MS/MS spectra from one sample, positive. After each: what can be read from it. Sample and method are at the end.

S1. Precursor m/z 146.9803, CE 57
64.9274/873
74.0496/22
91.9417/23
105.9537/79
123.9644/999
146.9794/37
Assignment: Likely inorganic or metal-containing ion. Eluted at 202 s.

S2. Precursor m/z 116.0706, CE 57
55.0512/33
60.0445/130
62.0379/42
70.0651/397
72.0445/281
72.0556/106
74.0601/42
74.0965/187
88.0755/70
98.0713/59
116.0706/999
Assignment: [M+H]+ of C5H9NO2; a weak lead is Proline, O=C(O)C1CCCN1 or something close to it. Likely class: Carboxylic acids and derivatives. Eluted at 207 s.
Peak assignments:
  m/z 60.0445 C2H6NO+ (loss of C3H4O)
  m/z 70.0651 C4H8N+ (loss of CH2O2)
  m/z 72.0445 C3H6NO+ (loss of C2H4O)
  m/z 74.0601 C3H8NO+ (loss of C2H2O)
  m/z 88.0755 C4H10NO+ (loss of CO)
  m/z 116.0706 precursor
Candidates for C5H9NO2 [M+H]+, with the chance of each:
  Proline, O=C(O)C1CCCN1 (37%)
  not listed (63%)

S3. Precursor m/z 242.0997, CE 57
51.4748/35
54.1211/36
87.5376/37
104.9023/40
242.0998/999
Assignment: Composition C9H17NNaO5+; not identified further. This scan alone may not settle the call. Eluted at 207 s.

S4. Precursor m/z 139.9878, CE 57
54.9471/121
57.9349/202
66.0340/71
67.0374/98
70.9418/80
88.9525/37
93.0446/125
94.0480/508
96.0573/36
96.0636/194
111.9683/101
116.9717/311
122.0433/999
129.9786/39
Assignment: Likely inorganic or metal-containing ion. This scan alone may not settle the call. The spectrum may be mixed. Eluted at 207 s.

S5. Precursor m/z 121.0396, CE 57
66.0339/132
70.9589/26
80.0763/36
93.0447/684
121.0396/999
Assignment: Ion C6H5N2O+, likely [M+H]+ of C6H4N2O; structure open. Eluted at 208 s.
Peak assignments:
  m/z 66.0339 C4H4N+ (loss of C2HNO)
  m/z 93.0447 C5H5N2+ (loss of CO)
  m/z 121.0396 precursor

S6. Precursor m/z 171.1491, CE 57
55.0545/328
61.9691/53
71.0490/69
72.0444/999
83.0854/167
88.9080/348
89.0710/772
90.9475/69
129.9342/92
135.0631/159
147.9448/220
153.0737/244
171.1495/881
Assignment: [M+H]+ of C9H18N2O, probably 3-Cyclohexyl-1,1-dimethylurea, CN(C)C(=O)NC1CCCCC1. Eluted at 208 s.
Peak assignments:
  m/z 55.0545 C4H7+ (loss of C5H12N2O)
  m/z 71.0490 C4H7O+ (loss of C5H12N2)
  m/z 72.0444 C3H6NO+ (loss of C6H13N)
  m/z 83.0854 C6H11+ (piece *C1CCCCC1)
  m/z 89.0710 C3H9N2O+ (loss of C6H10)
  m/z 171.1495 precursor
Candidates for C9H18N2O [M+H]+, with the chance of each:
  3-Cyclohexyl-1,1-dimethylurea, CN(C)C(=O)NC1CCCCC1 (70%)
  not listed (30%)

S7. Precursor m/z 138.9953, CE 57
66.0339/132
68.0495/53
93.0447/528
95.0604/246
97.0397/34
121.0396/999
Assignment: Unknown. The spectrum may be mixed. Eluted at 210 s.

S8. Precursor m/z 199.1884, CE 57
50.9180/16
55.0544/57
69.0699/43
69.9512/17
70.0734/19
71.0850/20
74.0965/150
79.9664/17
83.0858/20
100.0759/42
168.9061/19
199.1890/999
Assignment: Tentative composition C12H24NO+. What was isolated is the M+1 isotope of that ion. Eluted at 211 s.

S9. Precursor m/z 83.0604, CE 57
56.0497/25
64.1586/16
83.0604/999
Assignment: Ion C4H7N2+, likely [M+H]+ of C4H6N2; structure open. This scan alone may not settle the call. Eluted at 212 s.
Peak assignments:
  m/z 56.0497 C3H6N+ (loss of HCN)
  m/z 83.0604 precursor
Candidates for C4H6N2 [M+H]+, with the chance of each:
  Fomepizole, Cc1cn[nH]c1 (31%)
  4-methylimidazole, Cc1cnc[nH]1 (5%)
  N-methylpyrazole, Cn1cccn1 (3%)
  5-methyl-1H-pyrazole, Cc1ccn[nH]1 (3%)
  1-Methylimidazole, Cn1ccnc1 (3%)
  not listed (55%)

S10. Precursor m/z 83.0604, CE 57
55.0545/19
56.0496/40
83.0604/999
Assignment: Ion C4H7N2+, likely [M+H]+ of C4H6N2; structure open. Eluted at 217 s.
Peak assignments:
  m/z 56.0496 C3H6N+ (loss of HCN)
  m/z 83.0604 precursor
Candidates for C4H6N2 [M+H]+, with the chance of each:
  Fomepizole, Cc1cn[nH]c1 (35%)
  4-methylimidazole, Cc1cnc[nH]1 (5%)
  N-methylpyrazole, Cn1cccn1 (4%)
  5-methyl-1H-pyrazole, Cc1ccn[nH]1 (3%)
  1-Methylimidazole, Cn1ccnc1 (3%)
  not listed (50%)

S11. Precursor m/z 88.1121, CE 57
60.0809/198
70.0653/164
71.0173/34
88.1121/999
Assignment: Composition C5H14N+; not identified further. This scan alone may not settle the call. Eluted at 220 s.

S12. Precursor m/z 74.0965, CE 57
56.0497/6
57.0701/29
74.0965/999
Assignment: Composition C4H12N+; not identified further. Likely class: Organonitrogen compounds. May be an in-source fragment. Eluted at 221 s.
Peak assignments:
  m/z 57.0701 C4H9+ (loss of NH3)
  m/z 74.0965 precursor

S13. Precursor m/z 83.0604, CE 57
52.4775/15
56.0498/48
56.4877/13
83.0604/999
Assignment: Ion C4H7N2+, likely [M+H]+ of C4H6N2; structure open. This scan alone may not settle the call. Eluted at 221 s.
Peak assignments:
  m/z 56.0498 C3H6N+ (loss of HCN)
  m/z 83.0604 precursor
Candidates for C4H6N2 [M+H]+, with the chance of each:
  Fomepizole, Cc1cn[nH]c1 (34%)
  not listed (66%)

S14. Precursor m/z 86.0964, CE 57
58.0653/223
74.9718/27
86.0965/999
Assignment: Ion C5H12N+, likely [M+H]+ of C5H11N; structure open. This scan alone may not settle the call. Eluted at 224 s.
Peak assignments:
  m/z 58.0653 C3H8N+ (loss of C2H4)
  m/z 86.0965 precursor

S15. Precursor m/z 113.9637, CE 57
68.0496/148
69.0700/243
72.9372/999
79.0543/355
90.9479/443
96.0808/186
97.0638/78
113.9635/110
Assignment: Probably not a sample metabolite as such: iron adduct ion, FeC2H4NO+. The spectrum may be mixed. Eluted at 225 s.

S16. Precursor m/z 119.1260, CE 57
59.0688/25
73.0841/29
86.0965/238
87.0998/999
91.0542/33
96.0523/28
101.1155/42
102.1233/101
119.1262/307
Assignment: Composition C6H16NO+; not identified further. What was isolated is the M+1 isotope of that ion. Eluted at 226 s.

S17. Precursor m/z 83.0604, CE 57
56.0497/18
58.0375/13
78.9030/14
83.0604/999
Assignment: Ion C4H7N2+, likely [M+H]+ of C4H6N2; structure open. Eluted at 226 s.

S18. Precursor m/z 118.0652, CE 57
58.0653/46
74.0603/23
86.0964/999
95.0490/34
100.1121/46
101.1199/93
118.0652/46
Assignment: Composition C8H8N+; not identified further. This scan alone may not settle the call. Much of the strong signal is not assigned to this ion. The spectrum may be mixed. Eluted at 227 s.

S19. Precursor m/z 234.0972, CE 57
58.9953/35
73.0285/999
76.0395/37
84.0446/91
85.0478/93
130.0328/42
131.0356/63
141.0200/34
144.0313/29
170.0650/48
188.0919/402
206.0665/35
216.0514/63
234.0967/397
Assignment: Ion C9H16NO6+, likely [M+H]+ of C9H15NO6; structure open. Likely class: Carboxylic acids and derivatives. Eluted at 230 s.
Peak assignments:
  m/z 73.0285 C3H5O2+ (loss of C6H11NO4)
  m/z 84.0446 C4H6NO+ (loss of C5H10O5)
  m/z 170.0650 C4H12NO6+ (loss of C5H4)
  m/z 188.0919 C8H14NO4+ (loss of CH2O2)
  m/z 234.0967 precursor
Candidates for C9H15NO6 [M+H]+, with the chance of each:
  2-[bis(2-formyloxyethyl)amino]ethyl formate, O=COCCN(CCOC=O)CCOC=O (14%)
  3-[bis(2-carboxyethyl)amino]propanoic acid, O=C(O)CCN(CCC(=O)O)CCC(=O)O (5%)
  not listed (81%)

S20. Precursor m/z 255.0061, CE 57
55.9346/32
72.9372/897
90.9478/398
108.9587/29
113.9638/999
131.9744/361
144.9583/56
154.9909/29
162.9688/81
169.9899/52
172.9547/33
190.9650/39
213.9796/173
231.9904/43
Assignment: Likely inorganic or metal-containing ion. Eluted at 230 s.

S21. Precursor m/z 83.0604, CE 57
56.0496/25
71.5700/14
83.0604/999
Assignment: Ion C4H7N2+, likely [M+H]+ of C4H6N2; structure open. This scan alone may not settle the call. Eluted at 230 s.
Peak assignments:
  m/z 56.0496 C3H6N+ (loss of HCN)
  m/z 83.0604 precursor
Candidates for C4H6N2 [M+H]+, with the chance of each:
  Fomepizole, Cc1cn[nH]c1 (31%)
  4-methylimidazole, Cc1cnc[nH]1 (5%)
  N-methylpyrazole, Cn1cccn1 (3%)
  5-methyl-1H-pyrazole, Cc1ccn[nH]1 (3%)
  1-Methylimidazole, Cn1ccnc1 (3%)
  not listed (55%)

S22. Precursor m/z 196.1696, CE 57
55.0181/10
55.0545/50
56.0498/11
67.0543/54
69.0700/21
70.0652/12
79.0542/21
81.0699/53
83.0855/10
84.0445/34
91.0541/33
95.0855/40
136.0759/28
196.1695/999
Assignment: Ion C12H22NO+, likely [M+H]+ of C12H21NO; structure open. Eluted at 231 s.
Peak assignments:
  m/z 55.0181 C3H3O+ (loss of C9H19N)
  m/z 55.0545 C4H7+ (loss of C8H15NO)
  m/z 56.0498 C3H6N+ (loss of C9H16O)
  m/z 67.0543 C5H7+ (loss of C7H15NO)
  m/z 69.0700 C5H9+ (loss of C7H13NO)
  m/z 70.0652 C4H8N+ (loss of C8H14O)
  m/z 79.0542 C6H7+ (loss of C6H15NO)
  m/z 81.0699 C6H9+ (loss of C6H13NO)
  m/z 83.0855 C6H11+ (loss of C6H11NO)
  m/z 84.0445 C4H6NO+ (loss of C8H16)
  m/z 91.0541 C7H7+ (loss of C5H15NO)
  m/z 95.0855 C7H11+ (loss of C5H11NO)
  m/z 196.1695 precursor
Candidates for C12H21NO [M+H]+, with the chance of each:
  5-[(E)-oct-1-enyl]pyrrolidin-2-one, CCCCCCC=CC1CCC(=O)N1 (16%)
  not listed (84%)

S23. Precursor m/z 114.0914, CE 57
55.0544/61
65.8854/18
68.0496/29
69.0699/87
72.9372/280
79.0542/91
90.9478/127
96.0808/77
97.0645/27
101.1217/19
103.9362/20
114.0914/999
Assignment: Composition C6H12NO+; not identified further. The spectrum may be mixed. Eluted at 234 s.

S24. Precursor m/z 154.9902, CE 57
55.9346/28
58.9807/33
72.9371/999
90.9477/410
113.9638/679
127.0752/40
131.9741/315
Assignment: Likely inorganic or metal-containing ion. Eluted at 234 s.

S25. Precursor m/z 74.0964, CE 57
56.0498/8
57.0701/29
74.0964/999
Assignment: Composition C4H12N+; not identified further. Likely class: Organonitrogen compounds. Eluted at 234 s.
Peak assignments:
  m/z 57.0701 C4H9+ (loss of NH3)
  m/z 74.0964 precursor

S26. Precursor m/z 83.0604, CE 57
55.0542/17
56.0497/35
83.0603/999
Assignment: Ion C4H7N2+, likely [M+H]+ of C4H6N2; structure open. Eluted at 235 s.
Peak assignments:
  m/z 56.0497 C3H6N+ (loss of HCN)
  m/z 83.0603 precursor
Candidates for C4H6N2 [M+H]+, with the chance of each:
  Fomepizole, Cc1cn[nH]c1 (35%)
  4-methylimidazole, Cc1cnc[nH]1 (5%)
  N-methylpyrazole, Cn1cccn1 (4%)
  5-methyl-1H-pyrazole, Cc1ccn[nH]1 (3%)
  1-Methylimidazole, Cn1ccnc1 (3%)
  not listed (50%)

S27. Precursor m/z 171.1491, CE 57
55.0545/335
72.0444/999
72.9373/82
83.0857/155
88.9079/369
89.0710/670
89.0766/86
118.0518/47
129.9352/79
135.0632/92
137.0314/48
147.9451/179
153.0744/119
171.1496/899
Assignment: Ion C9H19N2O+, likely [M+H]+ of C9H18N2O; structure open. This scan alone may not settle the call. Eluted at 235 s.
Peak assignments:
  m/z 55.0545 C4H7+ (loss of C5H12N2O)
  m/z 72.0444 C3H6NO+ (loss of C6H13N)
  m/z 83.0857 C6H11+ (loss of C3H8N2O)
  m/z 89.0710 C3H9N2O+ (loss of C6H10)
  m/z 171.1496 precursor
Candidates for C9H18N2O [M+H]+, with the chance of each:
  3-Cyclohexyl-1,1-dimethylurea, CN(C)C(=O)NC1CCCCC1 (22%)
  not listed (78%)

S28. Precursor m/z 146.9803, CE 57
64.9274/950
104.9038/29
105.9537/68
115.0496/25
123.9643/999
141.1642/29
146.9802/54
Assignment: Likely inorganic or metal-containing ion. Eluted at 237 s.

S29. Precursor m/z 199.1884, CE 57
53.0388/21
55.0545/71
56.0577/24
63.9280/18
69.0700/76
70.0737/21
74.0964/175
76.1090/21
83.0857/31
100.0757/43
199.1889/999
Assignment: Tentatively Azacyclotridecan-2-one, O=C1CCCCCCCCCCCN1 (C12H23NO, [M+H]+). What was isolated is the M+1 isotope of that ion. Eluted at 239 s.

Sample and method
Organism or sample type: Homo sapiens; Rickettsia parkeri
Instrument: Thermo Q Exactive HF hybrid Orbitrap
This injection: material: A549 cells; treatment: Rickettsia parkeri infection; strain: A549; time: 4 days; genotype: Rickettsia parkeri & human
Title: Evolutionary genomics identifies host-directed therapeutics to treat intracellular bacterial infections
